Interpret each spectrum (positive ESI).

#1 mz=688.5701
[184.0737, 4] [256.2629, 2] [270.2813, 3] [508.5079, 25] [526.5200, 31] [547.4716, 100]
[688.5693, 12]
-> Composition C39H78NO8+; not identified further. Eluted at 6.1 min.

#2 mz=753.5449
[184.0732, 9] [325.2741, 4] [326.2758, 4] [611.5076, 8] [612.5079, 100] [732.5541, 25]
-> Tentative formulas, best first: C43H78O8P+ 0.10. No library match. Eluted at 6.3 min.

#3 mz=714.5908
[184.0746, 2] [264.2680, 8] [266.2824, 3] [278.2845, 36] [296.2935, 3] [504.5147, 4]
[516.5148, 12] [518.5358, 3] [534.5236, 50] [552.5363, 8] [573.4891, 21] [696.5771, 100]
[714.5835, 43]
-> A weak lead: HexCer 35:1;O2, C41H79NO8, [M+H]+. Eluted at 6.4 min.
Fragment ions: 264.2680 C18H34N+; 278.2845 C19H36N+; 516.5148 C35H66NO+; 534.5236 C35H68NO2+; 552.5363 C35H70NO3+; 696.5771 C41H78NO7+; 714.5835 C41H80NO8+ (precursor)

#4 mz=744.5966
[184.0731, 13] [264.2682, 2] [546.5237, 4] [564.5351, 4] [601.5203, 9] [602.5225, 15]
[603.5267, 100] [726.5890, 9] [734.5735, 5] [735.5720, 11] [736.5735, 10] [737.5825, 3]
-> Tentative formulas, best first: C41H83N3O6P+ 0.16. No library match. Eluted at 6.7 min.

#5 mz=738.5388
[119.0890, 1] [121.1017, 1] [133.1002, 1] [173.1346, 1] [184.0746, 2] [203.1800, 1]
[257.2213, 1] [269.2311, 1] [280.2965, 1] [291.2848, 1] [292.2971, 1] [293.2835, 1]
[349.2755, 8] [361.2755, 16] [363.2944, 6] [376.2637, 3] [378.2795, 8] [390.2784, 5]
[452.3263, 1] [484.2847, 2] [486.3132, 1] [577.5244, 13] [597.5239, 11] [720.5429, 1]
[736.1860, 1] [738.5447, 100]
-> Precursor loses C2H8NO4P to 597.5239. Low-mass fragments fit 121.1017 C9H13+. No formula scored well. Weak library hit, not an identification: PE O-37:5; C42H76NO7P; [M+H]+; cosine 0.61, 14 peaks. Eluted at 7.0 min.

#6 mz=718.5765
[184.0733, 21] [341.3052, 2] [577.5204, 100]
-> Probably PC O-32:1, C40H80NO7P, as [M+H]+. A better scan would help confirm this. Eluted at 7.1 min.
Fragment ions: 184.0733 C5H15NO4P+; 577.5204 C37H69O4+

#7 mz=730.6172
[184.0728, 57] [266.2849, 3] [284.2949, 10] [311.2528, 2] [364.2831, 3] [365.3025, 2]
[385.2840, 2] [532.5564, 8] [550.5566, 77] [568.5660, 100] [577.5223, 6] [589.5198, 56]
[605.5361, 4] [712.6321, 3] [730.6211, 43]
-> Precursor loses C6H10O5 to 568.5660, C6H12O6 to 550.5566. Tentative formulas, best first: C42H85NO6P+ 0.14. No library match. Eluted at 7.1 min.

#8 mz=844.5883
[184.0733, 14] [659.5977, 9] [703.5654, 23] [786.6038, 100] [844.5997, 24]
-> Ion formula probably C49H83NO8P+. Eluted at 7.2 min.

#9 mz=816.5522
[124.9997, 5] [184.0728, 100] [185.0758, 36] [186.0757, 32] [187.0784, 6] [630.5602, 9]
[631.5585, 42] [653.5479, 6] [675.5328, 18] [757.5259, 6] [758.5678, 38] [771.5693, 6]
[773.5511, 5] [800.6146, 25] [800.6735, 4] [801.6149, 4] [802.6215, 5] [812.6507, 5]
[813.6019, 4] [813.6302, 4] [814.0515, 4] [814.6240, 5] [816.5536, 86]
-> Ion formula probably C47H79NO8P+. Eluted at 7.2 min.

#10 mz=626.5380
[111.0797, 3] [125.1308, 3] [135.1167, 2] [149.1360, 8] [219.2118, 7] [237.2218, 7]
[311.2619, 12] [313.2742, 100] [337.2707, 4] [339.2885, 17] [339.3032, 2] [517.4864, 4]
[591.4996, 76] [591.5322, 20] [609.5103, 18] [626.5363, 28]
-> Ion formula probably C37H72NO6+. Eluted at 7.2 min.
Fragment ions: 219.2118 C16H27+; 237.2218 C16H29O+; 313.2742 C19H37O3+; 339.2885 C21H39O3+; 517.4864 C31H65O5+; 591.4996 C37H67O5+; 609.5103 C37H69O6+; 626.5363 C37H72NO6+ (precursor)

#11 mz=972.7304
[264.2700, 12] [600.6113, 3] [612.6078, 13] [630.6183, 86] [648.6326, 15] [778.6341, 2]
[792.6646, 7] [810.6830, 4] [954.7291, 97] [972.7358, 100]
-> A weak lead: Hex2Cer 42:2;O2, C54H101NO13, [M+H]+. Eluted at 7.7 min.
Fragment ions: 264.2700 C18H34N+; 612.6078 C42H78NO+; 630.6183 C42H80NO2+; 648.6326 C42H82NO3+; 810.6830 C48H92NO8+; 954.7291 C54H100NO12+; 972.7358 C54H102NO13+ (precursor)

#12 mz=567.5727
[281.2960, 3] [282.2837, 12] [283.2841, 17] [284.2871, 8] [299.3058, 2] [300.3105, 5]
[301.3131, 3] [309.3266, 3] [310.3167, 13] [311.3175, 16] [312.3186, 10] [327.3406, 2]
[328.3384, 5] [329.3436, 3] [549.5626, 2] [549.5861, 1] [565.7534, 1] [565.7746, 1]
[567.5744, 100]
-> Composition C36H73N2O2+; not identified further. The selected precursor is its M+2 isotope peak. Eluted at 7.8 min.

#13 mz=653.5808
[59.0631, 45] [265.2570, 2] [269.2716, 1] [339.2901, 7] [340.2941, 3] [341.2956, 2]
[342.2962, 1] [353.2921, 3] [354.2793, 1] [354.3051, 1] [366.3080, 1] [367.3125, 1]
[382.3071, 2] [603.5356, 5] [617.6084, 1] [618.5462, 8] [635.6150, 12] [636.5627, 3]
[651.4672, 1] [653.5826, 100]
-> Ion formula probably C39H77N2O5+. Another ion of the same compound would help confirm this. Eluted at 8.0 min.

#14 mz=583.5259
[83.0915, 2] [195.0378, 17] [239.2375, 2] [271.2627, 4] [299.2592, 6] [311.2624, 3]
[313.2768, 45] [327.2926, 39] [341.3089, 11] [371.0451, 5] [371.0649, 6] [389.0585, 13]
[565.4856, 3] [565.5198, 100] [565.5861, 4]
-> Ion formula probably C36H71O5+. Eluted at 8.1 min.
Fragment ions: 299.2592 C18H35O3+; 313.2768 C19H37O3+; 327.2926 C20H39O3+; 565.5198 C36H69O4+

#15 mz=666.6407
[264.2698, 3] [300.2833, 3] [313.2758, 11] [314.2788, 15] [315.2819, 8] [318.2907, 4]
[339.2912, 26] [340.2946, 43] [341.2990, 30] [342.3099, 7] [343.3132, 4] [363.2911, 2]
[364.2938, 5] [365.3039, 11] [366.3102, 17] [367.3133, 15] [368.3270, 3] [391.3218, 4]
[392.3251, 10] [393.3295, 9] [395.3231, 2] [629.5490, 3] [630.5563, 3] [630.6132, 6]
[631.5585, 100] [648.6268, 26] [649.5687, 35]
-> Ion formula probably C42H84NO4+. The call may need more than this one scan. Eluted at 8.3 min.

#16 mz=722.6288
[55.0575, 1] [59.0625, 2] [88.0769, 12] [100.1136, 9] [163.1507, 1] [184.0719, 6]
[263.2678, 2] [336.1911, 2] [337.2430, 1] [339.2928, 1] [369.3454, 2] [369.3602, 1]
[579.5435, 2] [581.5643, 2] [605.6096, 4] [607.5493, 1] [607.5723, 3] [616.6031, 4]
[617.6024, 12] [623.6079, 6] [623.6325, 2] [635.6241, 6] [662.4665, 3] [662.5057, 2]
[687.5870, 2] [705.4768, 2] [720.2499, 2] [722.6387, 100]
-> Low-mass fragments fit 100.1136 C6H14N+, 88.0769 C4H10NO+. No formula scored well. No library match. Eluted at 8.4 min.

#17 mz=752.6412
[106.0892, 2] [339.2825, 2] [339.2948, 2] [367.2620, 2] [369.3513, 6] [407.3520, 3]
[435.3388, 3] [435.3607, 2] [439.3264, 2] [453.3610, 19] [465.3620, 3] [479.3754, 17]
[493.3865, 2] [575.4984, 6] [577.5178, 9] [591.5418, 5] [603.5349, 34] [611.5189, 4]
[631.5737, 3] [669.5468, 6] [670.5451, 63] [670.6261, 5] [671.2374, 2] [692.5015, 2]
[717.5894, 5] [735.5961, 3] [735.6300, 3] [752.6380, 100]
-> Ion formula probably C45H86NO7+. Eluted at 8.4 min.
Fragment ions: 369.3513 C27H45+; 407.3520 C26H47O3+; 453.3610 C27H49O5+; 465.3620 C28H49O5+; 479.3754 C29H51O5+; 577.5178 C37H69O4+; 603.5349 C39H71O4+; 752.6380 C45H86NO7+ (precursor)

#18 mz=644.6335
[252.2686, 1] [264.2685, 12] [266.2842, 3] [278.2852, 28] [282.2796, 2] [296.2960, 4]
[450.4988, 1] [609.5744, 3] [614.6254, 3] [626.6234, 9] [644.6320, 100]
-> Composition C43H82NO2+; not identified further. A better scan would help confirm this. Eluted at 8.7 min.
Fragment ions: 264.2685 C18H34N+; 266.2842 C18H36N+; 278.2852 C19H36N+; 282.2796 C18H36NO+; 296.2960 C19H38NO+; 614.6254 C42H80NO+; 626.6234 C43H80NO+; 644.6320 C43H82NO2+ (precursor)

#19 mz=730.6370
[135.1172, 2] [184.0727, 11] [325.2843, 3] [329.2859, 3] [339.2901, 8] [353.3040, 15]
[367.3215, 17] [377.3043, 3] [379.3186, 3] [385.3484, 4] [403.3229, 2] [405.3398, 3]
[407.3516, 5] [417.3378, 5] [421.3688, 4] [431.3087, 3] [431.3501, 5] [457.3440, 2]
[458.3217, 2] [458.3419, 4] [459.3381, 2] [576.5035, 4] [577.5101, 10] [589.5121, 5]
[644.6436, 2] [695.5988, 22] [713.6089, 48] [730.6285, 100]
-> Precursor loses NH3 to 713.6089, H2O + NH3 to 695.5988. Tentative formulas, best first: C46H84NO5+ 0.80. If right, neutral C46H80O5, [M+NH4]+. Assuming C46H84NO5+: main product ions: 713.6089 C46H81O5+, 695.5988 C46H79O4+, 576.5035 C36H66NO4+, 431.3501 C28H47O3+, 421.3688 C27H49O3+, 417.3378 C27H45O3+, 407.3516 C26H47O3+, 405.3398 C26H45O3+, 403.3229 C26H43O3+, 385.3484 C27H45O+, 379.3186 C24H43O3+, 377.3043 C24H41O3+, 367.3215 C23H43O3+, 353.3040 C22H41O3+, 339.2901 C21H39O3+, 329.2859 C23H37O+, 135.1172 C10H15+. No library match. Eluted at 8.7 min.

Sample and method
Source: Homo sapiens
Sample: strain: HepG2; material: cultured liver cells; method: positive mode QTOF
Study: Metabolomics Workbench ST000665 - GNPS - Nonalcoholic fatty liver disease (NAFLD) Studies
